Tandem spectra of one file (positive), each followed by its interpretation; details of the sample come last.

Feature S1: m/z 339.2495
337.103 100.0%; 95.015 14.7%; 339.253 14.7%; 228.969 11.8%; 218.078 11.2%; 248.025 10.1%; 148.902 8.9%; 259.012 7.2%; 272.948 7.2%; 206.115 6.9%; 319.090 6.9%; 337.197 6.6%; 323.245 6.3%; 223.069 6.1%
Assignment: Tentative composition C18H36NaO4+. A better scan would help confirm this. Much of the strong signal is not assigned to this ion. Retention time: 5.3 min.

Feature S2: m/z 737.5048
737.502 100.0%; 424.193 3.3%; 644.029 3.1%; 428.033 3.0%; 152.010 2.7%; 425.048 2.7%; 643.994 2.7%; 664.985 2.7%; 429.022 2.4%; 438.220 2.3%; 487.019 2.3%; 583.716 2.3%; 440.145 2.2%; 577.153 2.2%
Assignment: Tentative composition C36H74NaO13+. This ion alone may not settle the call. Retention time: 5.4 min.

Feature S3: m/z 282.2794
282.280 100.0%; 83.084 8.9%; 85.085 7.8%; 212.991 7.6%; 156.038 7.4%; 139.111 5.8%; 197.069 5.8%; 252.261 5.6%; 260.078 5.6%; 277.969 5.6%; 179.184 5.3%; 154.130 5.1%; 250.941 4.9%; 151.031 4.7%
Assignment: Tentative composition C18H36NO+. Retention time: 5.4 min.

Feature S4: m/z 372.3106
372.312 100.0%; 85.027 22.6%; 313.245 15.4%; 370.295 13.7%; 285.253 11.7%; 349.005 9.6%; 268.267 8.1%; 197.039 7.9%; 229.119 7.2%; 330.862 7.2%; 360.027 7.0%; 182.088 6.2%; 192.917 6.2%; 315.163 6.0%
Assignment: Tentative composition C21H42NO4+. Retention time: 5.6 min.

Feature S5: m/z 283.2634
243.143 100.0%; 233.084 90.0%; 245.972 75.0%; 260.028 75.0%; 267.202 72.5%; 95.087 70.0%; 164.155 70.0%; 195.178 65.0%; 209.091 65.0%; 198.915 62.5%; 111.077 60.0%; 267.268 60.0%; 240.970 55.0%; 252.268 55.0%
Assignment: Tentative composition C18H35O2+. Retention time: 5.6 min.

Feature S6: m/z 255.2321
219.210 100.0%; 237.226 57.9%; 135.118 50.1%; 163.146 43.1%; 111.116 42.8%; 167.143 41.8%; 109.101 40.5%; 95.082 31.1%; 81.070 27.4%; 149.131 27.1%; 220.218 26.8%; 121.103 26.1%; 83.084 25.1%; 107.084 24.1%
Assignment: Composition C16H31O2+; not identified further. Much of the strong signal is not assigned to this ion. Retention time: 5.7 min.

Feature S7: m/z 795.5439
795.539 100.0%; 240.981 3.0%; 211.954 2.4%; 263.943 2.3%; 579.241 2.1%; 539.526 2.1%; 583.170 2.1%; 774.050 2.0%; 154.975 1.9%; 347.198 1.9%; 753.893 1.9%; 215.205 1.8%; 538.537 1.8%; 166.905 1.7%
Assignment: Tentative composition C39H80NaO14+. This ion alone may not settle the call. Retention time: 5.7 min.

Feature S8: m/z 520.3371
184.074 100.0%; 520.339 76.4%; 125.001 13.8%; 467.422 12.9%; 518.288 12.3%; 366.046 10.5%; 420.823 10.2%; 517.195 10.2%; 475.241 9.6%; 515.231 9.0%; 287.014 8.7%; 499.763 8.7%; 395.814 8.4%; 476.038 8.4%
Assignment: Ion C26H51NO7P+, likely [M+H]+ of C26H50NO7P; structure open. Class: Glycerophospholipids. A better scan would help confirm this. Estimated probability 0.80. Retention time: 5.7 min.
Fragment ions: 125.001 C2H6O4P+; 184.074 C5H15NO4P+; 520.339 C26H51NO7P+ (precursor)

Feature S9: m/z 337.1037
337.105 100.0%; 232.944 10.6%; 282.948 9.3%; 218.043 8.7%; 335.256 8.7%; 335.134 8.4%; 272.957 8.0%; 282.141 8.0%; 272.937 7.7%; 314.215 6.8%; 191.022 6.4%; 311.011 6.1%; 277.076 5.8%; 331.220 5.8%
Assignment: Tentative composition C18H18NaO5+. This ion alone may not settle the call. Retention time: 5.7 min.

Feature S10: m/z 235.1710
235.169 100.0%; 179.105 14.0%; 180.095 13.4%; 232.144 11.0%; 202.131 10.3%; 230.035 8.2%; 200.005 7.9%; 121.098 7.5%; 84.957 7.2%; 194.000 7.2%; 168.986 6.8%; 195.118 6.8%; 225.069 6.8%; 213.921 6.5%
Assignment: Tentative composition C15H23O2+. A better scan would help confirm this. Retention time: 5.7 min.

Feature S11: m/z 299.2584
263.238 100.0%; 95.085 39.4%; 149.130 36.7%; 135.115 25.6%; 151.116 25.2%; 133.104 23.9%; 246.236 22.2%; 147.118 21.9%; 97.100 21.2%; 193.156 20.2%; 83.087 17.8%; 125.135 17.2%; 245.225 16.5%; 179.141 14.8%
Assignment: Tentative composition C18H35O3+. Much of the strong signal is not assigned to this ion. Retention time: 5.9 min.

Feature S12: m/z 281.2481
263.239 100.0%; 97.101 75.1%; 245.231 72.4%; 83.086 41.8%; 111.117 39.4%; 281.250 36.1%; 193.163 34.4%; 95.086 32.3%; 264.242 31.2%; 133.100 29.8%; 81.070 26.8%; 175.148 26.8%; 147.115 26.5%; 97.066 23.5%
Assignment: Composition C18H33O2+; not identified further. A better scan would help confirm this. Retention time: 5.9 min.

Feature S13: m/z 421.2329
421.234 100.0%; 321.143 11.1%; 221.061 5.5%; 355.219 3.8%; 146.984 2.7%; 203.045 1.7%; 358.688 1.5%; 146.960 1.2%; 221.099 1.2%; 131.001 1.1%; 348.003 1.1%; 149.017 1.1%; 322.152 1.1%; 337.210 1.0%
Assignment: Tentatively Tri(butoxyethyl)phosphate, CCCCOCCOP(=O)(OCCOCCCC)OCCOCCCC (C18H39O7P, [M+Na]+). Class: Organic phosphoric acids and derivatives. Estimated probability 0.56. Retention time: 5.9 min.
Structure candidates for C18H39O7P [M+Na]+, most likely first: 70% Tri(butoxyethyl)phosphate, CCCCOCCOP(=O)(OCCOCCCC)OCCOCCCC; 30% other
Fragment ions: 146.984 C4H4O4P+; 203.045 C6H13NaO4P+; 321.143 C12H27NaO6P+; 421.234 C18H39NaO7P+ (precursor)

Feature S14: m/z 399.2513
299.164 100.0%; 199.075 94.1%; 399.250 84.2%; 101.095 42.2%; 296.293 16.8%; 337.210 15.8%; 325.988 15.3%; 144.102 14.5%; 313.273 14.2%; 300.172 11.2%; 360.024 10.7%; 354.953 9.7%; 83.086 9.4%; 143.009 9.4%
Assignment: Tentatively Tri(butoxyethyl)phosphate, CCCCOCCOP(=O)(OCCOCCCC)OCCOCCCC (C18H39O7P, [M+H]+). Retention time: 6.0 min.

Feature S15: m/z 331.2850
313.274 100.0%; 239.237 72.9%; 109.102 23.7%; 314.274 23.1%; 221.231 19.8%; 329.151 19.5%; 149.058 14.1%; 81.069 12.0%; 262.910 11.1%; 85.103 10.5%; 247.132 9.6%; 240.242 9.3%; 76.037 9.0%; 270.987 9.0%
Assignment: Ion C19H39O4+, likely [M+H]+ of C19H38O4; structure open. Estimated probability 0.82. Retention time: 6.0 min.
Fragment ions: 81.069 C6H9+; 109.102 C8H13+; 239.237 C16H31O+; 313.274 C19H37O3+

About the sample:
Organism or sample type: Homo sapiens
Mass spectrometer: impact
Study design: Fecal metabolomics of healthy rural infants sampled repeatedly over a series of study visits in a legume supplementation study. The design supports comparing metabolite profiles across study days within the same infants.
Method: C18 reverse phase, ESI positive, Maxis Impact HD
Clinical group: healthy
Time: day 24
Material: feces
Extract: ethanol-water (9:1)
Project: Malawi Legume Study
Repository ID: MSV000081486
